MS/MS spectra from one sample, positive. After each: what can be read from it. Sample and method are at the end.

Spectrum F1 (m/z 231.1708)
strong (>30%): 72.081 [C4H10N+ loss of C7H13NO3] 84.959
medium (5-30%): 86.098 100.975 122.966 129.004 145.020 155.056 161.027 166.961 175.095 180.968 198.961 212.945
weak (<5%): 150.968 153.023 182.935 199.020
Annotation?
Best ion formula, uncertain: C11H23N2O3+. Class: Carboxylic acids and derivatives. tR 5.8 min.
Chance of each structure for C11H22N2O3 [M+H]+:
Valylleucine, CC(C)CC(NC(=O)C(N)C(C)C)C(=O)O (19%)
ValylIsoleucine, CCC(C)C(NC(=O)C(N)C(C)C)C(=O)O (6%)
none of these (75%)

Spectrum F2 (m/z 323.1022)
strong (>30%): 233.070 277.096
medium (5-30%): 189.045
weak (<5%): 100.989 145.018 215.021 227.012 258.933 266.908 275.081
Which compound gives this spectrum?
Reads as metal adduct ion. tR 5.6 min.

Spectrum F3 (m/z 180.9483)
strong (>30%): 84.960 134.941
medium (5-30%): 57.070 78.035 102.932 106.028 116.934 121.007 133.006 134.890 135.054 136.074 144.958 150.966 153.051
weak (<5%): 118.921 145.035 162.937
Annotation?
Reads as inorganic or metal-containing ion. tR 5.8 min.

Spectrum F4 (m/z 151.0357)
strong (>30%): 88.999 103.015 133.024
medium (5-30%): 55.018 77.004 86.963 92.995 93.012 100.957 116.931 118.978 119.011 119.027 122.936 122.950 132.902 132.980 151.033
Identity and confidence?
Mass differences fit H2O to 133.024. tR 5.6 min.

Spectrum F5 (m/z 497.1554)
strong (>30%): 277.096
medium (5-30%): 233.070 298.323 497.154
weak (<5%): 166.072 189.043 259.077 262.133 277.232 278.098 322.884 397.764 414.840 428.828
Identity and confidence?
Candidate ion formulas, none certain: C23H26N2NaO9+ (59% of fragment height). tR 5.6 min.

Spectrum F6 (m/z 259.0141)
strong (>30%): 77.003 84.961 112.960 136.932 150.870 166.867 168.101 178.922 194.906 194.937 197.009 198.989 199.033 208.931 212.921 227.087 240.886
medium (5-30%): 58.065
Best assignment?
Reads as inorganic or metal-containing ion. tR 5.7 min.

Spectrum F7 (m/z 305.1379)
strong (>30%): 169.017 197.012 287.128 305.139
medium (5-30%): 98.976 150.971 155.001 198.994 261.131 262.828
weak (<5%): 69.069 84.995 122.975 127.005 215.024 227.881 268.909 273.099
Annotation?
Best ion formula, uncertain: C17H21O5+. tR 5.6 min.

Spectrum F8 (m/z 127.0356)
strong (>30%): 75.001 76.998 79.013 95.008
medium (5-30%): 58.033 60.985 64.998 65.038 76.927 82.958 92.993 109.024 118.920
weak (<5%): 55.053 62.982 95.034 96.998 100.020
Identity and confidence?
Probably not a sample metabolite as such: magnesium adduct ion, MgC3H7N2O2+. tR 5.7 min.

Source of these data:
Species: Mus musculus
Acquired on: 6545 Q-TOF LC/MS
Preparation in this study: BALF extracted with chloroform-methanol-water (1:3:1); LC-MS/MS on Agilent 6545 Q-TOF, Poroshell 120 SB-C18 column (2.1x100 mm, 2.7 um), positive mode.
Material: bronchoalveolar lavage fluid
Latitude and longitude as deposited: 40.00 N, 83.02 W
Treatment: LPS-induced ARDS, no EV
Health: ARDS model
Extract: chloroform-methanol-water (1:3:1)
Project: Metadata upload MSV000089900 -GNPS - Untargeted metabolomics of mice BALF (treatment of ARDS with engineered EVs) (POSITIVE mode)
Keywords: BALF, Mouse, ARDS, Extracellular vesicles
